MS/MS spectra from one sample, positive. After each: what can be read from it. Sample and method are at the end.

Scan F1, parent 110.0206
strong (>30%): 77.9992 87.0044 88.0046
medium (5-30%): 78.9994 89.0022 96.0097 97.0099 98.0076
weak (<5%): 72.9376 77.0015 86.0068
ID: Reads as magnesium adduct ion (MgC2H4N3O+). A better scan would help confirm this. Eluted at 5.9 min.

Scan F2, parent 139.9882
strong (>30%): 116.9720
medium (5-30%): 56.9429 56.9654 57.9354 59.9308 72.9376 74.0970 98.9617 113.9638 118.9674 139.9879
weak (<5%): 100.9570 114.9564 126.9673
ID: Likely inorganic or metal-containing ion. Eluted at 5.9 min.

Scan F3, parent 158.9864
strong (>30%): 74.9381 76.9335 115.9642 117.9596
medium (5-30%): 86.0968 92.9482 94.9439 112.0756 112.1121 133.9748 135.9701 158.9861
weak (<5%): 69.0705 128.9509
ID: Likely inorganic or metal-containing ion. Eluted at 5.9 min.

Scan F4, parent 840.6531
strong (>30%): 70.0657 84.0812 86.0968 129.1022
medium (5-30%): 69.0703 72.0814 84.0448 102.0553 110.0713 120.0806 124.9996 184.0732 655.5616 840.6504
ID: Tentatively the lipid HexCer 40:0;O4 (C46H91NO10, [M+Na]+). This ion alone may not settle the call. Eluted at 6.0 min.
Fragment ions: 69.0703 = C5H9+ | 70.0657 = C4H8N+ | 72.0814 = C4H10N+ | 84.0448 = C4H6NO+ | 84.0812 = C5H10N+ | 86.0968 = C5H12N+ | 102.0553 = C4H8NO2+ | 120.0806 = C8H10N+ | 840.6504 = precursor

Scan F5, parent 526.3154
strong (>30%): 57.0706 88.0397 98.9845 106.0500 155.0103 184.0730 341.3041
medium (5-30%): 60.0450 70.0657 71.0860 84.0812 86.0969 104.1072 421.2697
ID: Composition C24H49NO9P+; not identified further. Likely class: Glycerophospholipids. Eluted at 6.0 min.
Fragment ions: 57.0706 = C4H9+ | 60.0450 = C2H6NO+ | 70.0657 = C4H8N+ | 71.0860 = C5H11+ | 84.0812 = C5H10N+ | 86.0969 = C5H12N+ | 88.0397 = C3H6NO2+ | 98.9845 = H4O4P+ | 104.1072 = C5H14NO+ | 106.0500 = C3H8NO3+ | 155.0103 = C3H8O5P+ | 184.0730 = C5H15NO4P+

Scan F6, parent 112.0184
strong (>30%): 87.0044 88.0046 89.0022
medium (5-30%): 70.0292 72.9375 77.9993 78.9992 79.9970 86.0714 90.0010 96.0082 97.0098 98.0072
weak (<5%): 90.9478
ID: No confident match or formula. Eluted at 6.0 min.

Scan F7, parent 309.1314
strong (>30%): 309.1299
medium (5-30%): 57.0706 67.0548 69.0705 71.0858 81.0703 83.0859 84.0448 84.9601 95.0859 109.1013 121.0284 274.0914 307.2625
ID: Small ions: 109.1013 C8H13+, 95.0859 C7H11+, 84.0448 C4H6NO+, 83.0859 C6H11+, 81.0703 C6H9+, 71.0858 C5H11+, 69.0705 C5H9+, 67.0548 C5H7+, 57.0706 C4H9+. Possible markers: 84.0448 (glutamate or glutamine fragment). Eluted at 6.0 min.

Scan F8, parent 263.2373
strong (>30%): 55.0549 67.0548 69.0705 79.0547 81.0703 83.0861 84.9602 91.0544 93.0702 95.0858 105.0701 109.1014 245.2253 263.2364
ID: Small ions: 109.1014 C8H13+, 105.0701 C8H9+, 95.0858 C7H11+, 93.0702 C7H9+, 91.0544 C7H7+, 83.0861 C6H11+, 81.0703 C6H9+, 79.0547 C6H7+, 69.0705 C5H9+, 67.0548 C5H7+, 55.0549 C4H7+. Possible markers: 91.0544 (benzyl or tropylium). Eluted at 6.0 min.

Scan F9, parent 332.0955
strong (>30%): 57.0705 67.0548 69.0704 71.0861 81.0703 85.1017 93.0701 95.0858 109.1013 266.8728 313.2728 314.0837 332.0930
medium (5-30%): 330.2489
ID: Ranked ion formulas (unconfirmed): C11H19NNaO9+ (59% of fragment height); C17H18NO4S+ (59% of fragment height). Top candidate: [M+Na]+ of C11H19NO9. Assuming C11H19NNaO9+: peaks explained: 109.1013 C8H13+, 95.0858 C7H11+, 93.0701 C7H9+, 85.1017 C6H13+, 81.0703 C6H9+, 71.0861 C5H11+, 69.0704 C5H9+, 67.0548 C5H7+, 57.0705 C4H9+. Eluted at 6.0 min.

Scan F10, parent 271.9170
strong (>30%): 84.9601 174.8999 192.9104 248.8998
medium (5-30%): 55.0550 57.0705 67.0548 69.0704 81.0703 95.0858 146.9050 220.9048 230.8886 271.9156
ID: Likely inorganic or metal-containing ion. Eluted at 6.0 min.

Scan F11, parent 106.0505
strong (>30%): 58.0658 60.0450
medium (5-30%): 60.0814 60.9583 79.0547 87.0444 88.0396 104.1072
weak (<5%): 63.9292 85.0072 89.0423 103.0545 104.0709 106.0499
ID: Tentatively SERINE, NC(CO)C(=O)O (C3H7NO3, [M+H]+). Eluted at 6.0 min.
Possible structures for C3H7NO3 [M+H]+ (probability): SERINE, NC(CO)C(=O)O 60% | none of these 40%
Fragment ions: 60.0450 = C2H6NO+ | 88.0396 = C3H6NO2+ | 106.0499 = precursor

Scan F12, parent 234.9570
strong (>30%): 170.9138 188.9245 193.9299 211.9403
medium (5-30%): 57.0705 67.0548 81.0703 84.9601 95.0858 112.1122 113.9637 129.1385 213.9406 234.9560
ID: Likely inorganic or metal-containing ion. Eluted at 6.0 min.

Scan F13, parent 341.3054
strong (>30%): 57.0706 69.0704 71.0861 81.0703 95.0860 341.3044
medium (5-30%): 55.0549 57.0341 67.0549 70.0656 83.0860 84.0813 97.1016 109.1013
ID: Small ions: 109.1013 C8H13+, 97.1016 C7H13+, 95.0860 C7H11+, 84.0813 C5H10N+, 83.0860 C6H11+, 81.0703 C6H9+, 71.0861 C5H11+, 70.0656 C4H8N+, 69.0704 C5H9+, 67.0549 C5H7+, 57.0706 C4H9+, 57.0341 C3H5O+, 55.0549 C4H7+. Possible markers: 84.0813 (lysine or pipecolate immonium), 70.0656 (proline immonium). Eluted at 6.0 min.

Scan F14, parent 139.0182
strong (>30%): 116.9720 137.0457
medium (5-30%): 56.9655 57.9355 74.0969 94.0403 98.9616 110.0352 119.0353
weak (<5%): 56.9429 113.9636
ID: Likely inorganic or metal-containing ion. A better scan would help confirm this. Eluted at 6.0 min.

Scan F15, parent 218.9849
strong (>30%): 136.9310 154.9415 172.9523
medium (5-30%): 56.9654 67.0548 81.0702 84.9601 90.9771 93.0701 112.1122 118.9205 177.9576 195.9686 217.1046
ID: Likely inorganic or metal-containing ion. A better scan would help confirm this. Eluted at 6.0 min.

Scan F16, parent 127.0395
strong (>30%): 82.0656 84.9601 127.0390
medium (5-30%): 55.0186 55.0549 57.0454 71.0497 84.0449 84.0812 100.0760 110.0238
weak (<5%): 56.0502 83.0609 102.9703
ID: Ion formula probably C6H7O3+. This ion alone may not settle the call. Some main peaks are unassigned, so the spectrum may be mixed. Eluted at 6.1 min.

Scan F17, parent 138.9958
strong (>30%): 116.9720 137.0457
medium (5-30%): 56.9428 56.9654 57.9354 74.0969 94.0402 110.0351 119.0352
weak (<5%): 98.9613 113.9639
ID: Likely inorganic or metal-containing ion. A better scan would help confirm this. Eluted at 6.1 min.

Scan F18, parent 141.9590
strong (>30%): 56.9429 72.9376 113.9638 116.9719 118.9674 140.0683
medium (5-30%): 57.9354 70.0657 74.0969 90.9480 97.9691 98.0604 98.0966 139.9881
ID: Likely inorganic or metal-containing ion. Eluted at 6.1 min.

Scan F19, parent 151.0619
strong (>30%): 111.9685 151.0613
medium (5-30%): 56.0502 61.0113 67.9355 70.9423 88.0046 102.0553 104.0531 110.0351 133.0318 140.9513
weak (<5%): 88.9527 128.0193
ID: Ion formula probably C6H7N4O+. Eluted at 6.1 min.

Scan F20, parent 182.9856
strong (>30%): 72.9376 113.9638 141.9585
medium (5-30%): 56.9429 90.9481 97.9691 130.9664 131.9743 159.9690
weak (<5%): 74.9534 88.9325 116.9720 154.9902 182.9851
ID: Likely inorganic or metal-containing ion. Eluted at 6.1 min.

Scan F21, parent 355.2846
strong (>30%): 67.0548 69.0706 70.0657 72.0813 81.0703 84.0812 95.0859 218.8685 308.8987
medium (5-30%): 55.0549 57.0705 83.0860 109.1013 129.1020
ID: Small ions: 109.1013 C8H13+, 95.0859 C7H11+, 84.0812 C5H10N+, 83.0860 C6H11+, 81.0703 C6H9+, 72.0813 C4H10N+, 70.0657 C4H8N+, 69.0706 C5H9+, 67.0548 C5H7+, 57.0705 C4H9+, 55.0549 C4H7+. Possible markers: 84.0812 (lysine or pipecolate immonium), 70.0657 (proline immonium). Eluted at 6.1 min.

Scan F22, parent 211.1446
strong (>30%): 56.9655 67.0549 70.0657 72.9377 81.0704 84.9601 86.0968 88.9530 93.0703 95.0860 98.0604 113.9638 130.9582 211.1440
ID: Ion formula probably C11H19N2O2+. Eluted at 6.1 min.
Fragment ions: 67.0549 = C5H7+ | 70.0657 = C4H8N+ | 81.0704 = C6H9+ | 86.0968 = C5H12N+ | 93.0703 = C7H9+ | 95.0860 = C7H11+ | 98.0604 = C5H8NO+ | 211.1440 = precursor

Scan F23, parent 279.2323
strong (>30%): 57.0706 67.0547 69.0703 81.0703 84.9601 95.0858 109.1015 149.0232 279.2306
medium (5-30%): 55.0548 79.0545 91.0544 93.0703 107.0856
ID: Small ions: 109.1015 C8H13+, 107.0856 C8H11+, 95.0858 C7H11+, 93.0703 C7H9+, 91.0544 C7H7+, 81.0703 C6H9+, 79.0545 C6H7+, 69.0703 C5H9+, 67.0547 C5H7+, 57.0706 C4H9+, 55.0548 C4H7+. Possible markers: 91.0544 (benzyl or tropylium). Eluted at 6.1 min.

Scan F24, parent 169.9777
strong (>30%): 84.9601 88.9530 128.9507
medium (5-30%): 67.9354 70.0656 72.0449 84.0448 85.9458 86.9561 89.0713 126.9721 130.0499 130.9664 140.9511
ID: Likely inorganic or metal-containing ion. Eluted at 6.1 min.

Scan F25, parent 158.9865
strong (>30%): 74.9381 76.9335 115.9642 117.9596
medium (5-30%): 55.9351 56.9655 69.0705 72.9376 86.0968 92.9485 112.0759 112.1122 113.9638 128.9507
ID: Likely inorganic or metal-containing ion. Eluted at 6.1 min.

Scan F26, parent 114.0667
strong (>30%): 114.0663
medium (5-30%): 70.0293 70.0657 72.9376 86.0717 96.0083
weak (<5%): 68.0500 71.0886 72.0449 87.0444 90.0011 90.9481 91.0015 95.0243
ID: Ion formula probably C4H8N3O+. Eluted at 6.1 min.

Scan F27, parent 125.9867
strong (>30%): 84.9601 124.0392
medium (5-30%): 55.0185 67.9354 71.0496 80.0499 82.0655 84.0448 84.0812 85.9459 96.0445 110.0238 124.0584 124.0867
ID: No annotation. Eluted at 6.1 min.

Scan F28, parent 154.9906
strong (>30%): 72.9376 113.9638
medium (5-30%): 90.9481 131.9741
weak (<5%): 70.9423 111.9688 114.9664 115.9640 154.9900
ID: Likely inorganic or metal-containing ion. Eluted at 6.1 min.

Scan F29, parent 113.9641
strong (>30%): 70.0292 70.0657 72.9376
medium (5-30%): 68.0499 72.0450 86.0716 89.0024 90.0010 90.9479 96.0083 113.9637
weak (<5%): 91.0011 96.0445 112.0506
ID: Likely inorganic or metal-containing ion. A better scan would help confirm this. Eluted at 6.1 min.

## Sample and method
Sample origin: Mus musculus
Mass spectrometer: Q Exactive Plus
Study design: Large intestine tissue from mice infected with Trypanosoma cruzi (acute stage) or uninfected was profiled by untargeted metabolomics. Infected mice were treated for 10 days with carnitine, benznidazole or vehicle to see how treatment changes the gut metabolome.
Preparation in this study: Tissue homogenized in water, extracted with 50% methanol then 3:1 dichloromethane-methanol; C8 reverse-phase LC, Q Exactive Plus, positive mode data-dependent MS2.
Run details: time: 10 days of treatment; intestine segment position: C; treatment: benznidazole; material: large intestine tissue; health: acute Chagas disease (T. cruzi infected)
Dataset: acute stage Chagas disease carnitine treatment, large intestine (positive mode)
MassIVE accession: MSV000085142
